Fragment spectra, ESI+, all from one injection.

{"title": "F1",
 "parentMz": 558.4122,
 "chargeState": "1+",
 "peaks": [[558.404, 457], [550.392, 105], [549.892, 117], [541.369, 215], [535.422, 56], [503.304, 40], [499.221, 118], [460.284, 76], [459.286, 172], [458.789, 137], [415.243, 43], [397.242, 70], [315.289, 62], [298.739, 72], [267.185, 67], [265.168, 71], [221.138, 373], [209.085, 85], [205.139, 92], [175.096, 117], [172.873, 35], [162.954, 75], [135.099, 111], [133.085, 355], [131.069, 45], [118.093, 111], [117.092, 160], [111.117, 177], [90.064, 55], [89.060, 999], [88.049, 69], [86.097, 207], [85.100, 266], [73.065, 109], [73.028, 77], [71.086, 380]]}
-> Fragments with one fitting formula: 117.092 C6H13O2+, 111.117 C8H15+, 89.060 C4H9O2+, 86.097 C5H12N+, 85.100 C6H13+, 73.028 C3H5O2+, 71.086 C5H11+. Possible markers: 89.060 (polyethylene glycol unit), 86.097 (leucine or isoleucine immonium). Elutes at 196 s.

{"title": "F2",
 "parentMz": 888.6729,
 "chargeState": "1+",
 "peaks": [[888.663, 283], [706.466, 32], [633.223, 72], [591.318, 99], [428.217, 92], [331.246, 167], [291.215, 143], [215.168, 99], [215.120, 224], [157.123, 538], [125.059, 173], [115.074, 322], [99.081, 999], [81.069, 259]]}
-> Fragments with one fitting formula: 157.123 C9H17O2+, 99.081 C6H11O+, 81.069 C6H9+. Elutes at 197 s.

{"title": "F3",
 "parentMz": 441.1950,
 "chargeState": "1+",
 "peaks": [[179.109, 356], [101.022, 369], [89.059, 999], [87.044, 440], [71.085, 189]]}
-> Fragments with one fitting formula: 89.059 C4H9O2+, 87.044 C4H7O2+, 71.085 C5H11+. Possible markers: 89.059 (polyethylene glycol unit). Ranked ion formulas (unconfirmed): C22H33O7S+ 0.17. Elutes at 198 s.

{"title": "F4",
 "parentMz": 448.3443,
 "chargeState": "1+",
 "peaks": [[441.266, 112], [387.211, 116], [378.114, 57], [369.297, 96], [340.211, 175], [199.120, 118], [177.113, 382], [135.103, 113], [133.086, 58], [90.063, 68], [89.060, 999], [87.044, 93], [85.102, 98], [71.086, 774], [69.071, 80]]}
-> Ranked ion formulas (unconfirmed): C27H46NO4+ 0.61. Top candidate: [M+H]+ of C27H45NO4. If C27H46NO4+: fragments: 369.297 C22H41O4+, 87.044 C4H7O2+, 85.102 C6H13+, 71.086 C5H11+. Elutes at 200 s.

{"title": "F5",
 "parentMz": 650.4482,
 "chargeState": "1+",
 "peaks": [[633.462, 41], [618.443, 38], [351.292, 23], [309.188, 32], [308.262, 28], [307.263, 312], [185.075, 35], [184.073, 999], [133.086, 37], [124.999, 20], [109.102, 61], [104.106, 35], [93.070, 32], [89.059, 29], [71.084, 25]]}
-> Tentative composition C33H65NO9P+. Likely class: Glycerophospholipids. Elutes at 230 s.
Peak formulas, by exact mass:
m/z 307.263 C20H35O2+
m/z 184.073 C5H15NO4P+
m/z 109.102 C8H13+

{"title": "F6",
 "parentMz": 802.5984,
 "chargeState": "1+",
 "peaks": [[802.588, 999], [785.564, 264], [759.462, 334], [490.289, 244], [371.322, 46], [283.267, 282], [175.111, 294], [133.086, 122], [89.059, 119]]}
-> Mass differences fit NH3 to 785.564. Fragments with one fitting formula: 89.059 C4H9O2+. Possible markers: 89.059 (polyethylene glycol unit). Elutes at 235 s.

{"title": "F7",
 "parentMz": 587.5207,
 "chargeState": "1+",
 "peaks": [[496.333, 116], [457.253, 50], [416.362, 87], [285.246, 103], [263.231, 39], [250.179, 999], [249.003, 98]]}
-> Ranked ion formulas (unconfirmed): C37H67N2O3+ 0.11. Elutes at 320 s.

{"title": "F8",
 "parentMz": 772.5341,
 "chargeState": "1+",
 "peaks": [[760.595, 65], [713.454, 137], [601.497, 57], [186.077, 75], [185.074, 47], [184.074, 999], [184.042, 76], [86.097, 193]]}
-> Mass differences fit C3H9N to 713.454. Fragments with one fitting formula: 86.097 C5H12N+. Elutes at 389 s.

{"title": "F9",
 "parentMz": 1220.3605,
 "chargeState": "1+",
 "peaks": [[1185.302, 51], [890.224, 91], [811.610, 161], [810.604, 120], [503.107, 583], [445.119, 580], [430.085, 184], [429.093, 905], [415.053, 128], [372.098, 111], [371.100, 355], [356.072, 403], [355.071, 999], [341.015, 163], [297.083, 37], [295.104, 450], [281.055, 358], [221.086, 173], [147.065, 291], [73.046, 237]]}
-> Likely siloxane background ion. Elutes at 402 s.

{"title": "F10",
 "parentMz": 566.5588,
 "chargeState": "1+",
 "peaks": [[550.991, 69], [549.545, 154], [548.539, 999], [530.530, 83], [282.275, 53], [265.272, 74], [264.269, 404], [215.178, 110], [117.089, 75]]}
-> Tentatively the lipid Cer 36:1;O2 (C36H71NO3, [M+H]+). Elutes at 406 s.
Peak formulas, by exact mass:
m/z 548.539 C36H70NO2+ (H2O lost)
m/z 530.530 C36H68NO+ (2 H2O lost)
m/z 264.269 C18H34N+
m/z 215.178 C16H23+

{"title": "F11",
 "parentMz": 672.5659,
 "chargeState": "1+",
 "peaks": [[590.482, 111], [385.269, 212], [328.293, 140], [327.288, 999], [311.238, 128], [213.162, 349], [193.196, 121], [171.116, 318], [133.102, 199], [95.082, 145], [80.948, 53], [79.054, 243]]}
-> Fragments with one fitting formula: 133.102 C10H13+, 79.054 C6H7+. Elutes at 406 s.

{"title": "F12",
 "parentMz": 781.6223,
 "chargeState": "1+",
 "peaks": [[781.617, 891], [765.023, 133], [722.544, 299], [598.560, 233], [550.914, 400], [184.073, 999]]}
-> Tentative composition C43H87N2NaO6P+. Elutes at 408 s.
Peak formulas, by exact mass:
m/z 781.617 precursor
m/z 722.544 C40H78NNaO6P+ (C3H9N lost)

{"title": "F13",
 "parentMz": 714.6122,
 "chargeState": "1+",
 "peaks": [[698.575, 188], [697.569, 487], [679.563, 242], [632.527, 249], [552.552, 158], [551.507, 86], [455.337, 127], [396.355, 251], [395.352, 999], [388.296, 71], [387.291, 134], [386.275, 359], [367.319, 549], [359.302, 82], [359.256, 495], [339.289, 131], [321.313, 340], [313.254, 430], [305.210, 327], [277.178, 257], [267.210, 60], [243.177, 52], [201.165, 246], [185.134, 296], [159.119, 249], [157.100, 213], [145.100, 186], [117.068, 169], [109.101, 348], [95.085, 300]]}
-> Tentative composition C45H80NO5+. Elutes at 420 s.
Peak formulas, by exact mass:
m/z 698.575 C44H76NO5+ (CH4 lost)
m/z 679.563 C45H75O4+ (H2O + NH3 lost)
m/z 632.527 C39H70NO5+ (C6H10 lost)
m/z 552.552 C39H70N+
m/z 455.337 C29H45NO3+•
m/z 395.352 C25H47O3+
m/z 367.319 C23H43O3+
m/z 359.256 C23H35O3+
m/z 339.289 C21H39O3+
m/z 321.313 C22H41O+
m/z 313.254 C22H33O+
m/z 305.210 C19H29O3+
m/z 277.178 C17H25O3+
m/z 267.210 C20H27+
m/z 157.100 C12H13+
m/z 109.101 C8H13+
m/z 95.085 C7H11+

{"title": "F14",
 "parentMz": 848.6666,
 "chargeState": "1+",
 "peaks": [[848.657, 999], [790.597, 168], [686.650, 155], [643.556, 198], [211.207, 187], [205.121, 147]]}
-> Composition C48H91NNaO9+; not identified further. Another ion of the same compound would help confirm this. Elutes at 420 s.
Peak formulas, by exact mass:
m/z 848.657 precursor
m/z 790.597 C45H83NaO9+•

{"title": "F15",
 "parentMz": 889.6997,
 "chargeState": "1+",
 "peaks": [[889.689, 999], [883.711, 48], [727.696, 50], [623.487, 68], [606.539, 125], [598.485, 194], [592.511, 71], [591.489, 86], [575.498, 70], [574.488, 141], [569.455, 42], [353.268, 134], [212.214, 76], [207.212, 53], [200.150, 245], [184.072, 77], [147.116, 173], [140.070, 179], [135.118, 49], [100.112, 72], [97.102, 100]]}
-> Fragments with one fitting formula: 147.116 C11H15+, 100.112 C6H14N+. Elutes at 434 s.

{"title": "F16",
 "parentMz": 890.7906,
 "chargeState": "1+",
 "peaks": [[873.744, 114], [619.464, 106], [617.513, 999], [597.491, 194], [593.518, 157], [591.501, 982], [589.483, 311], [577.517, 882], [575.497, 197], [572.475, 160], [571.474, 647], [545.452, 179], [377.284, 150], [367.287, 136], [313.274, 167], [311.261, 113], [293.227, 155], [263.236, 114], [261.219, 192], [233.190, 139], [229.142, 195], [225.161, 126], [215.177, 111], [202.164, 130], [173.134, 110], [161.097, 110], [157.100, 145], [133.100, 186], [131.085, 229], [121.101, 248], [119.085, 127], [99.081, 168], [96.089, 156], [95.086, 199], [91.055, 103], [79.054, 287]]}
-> Tentative composition C55H104NO7+. Elutes at 450 s.
Peak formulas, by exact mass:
m/z 617.513 C39H69O5+
m/z 591.501 C37H67O5+
m/z 589.483 C37H65O5+
m/z 577.517 C37H69O4+
m/z 377.284 C27H37O+
m/z 367.287 C25H37NO+•
m/z 313.274 C19H37O3+
m/z 311.261 C22H33N+•
m/z 293.227 C22H29+
m/z 263.236 C18H31O+
m/z 233.190 C16H25O+
m/z 229.142 C12H21O4+
m/z 161.097 C11H13O+
m/z 157.100 C12H13+
m/z 133.100 C10H13+
m/z 131.085 C10H11+
m/z 121.101 C9H13+
m/z 119.085 C9H11+
m/z 99.081 C6H11O+
m/z 95.086 C7H11+
m/z 79.054 C6H7+

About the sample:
Mass spectrometer: 6560 Q-TOF LC/MS
Study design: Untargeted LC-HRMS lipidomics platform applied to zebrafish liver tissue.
Preparation in this study: Lipid extraction of zebrafish liver; LC-MS/MS on an Agilent 6560 ion mobility Q-TOF, MS2 acquisition of pooled QC samples.
Run type: pooled QC
Project: Lipidomics of zebrafish liver tissues
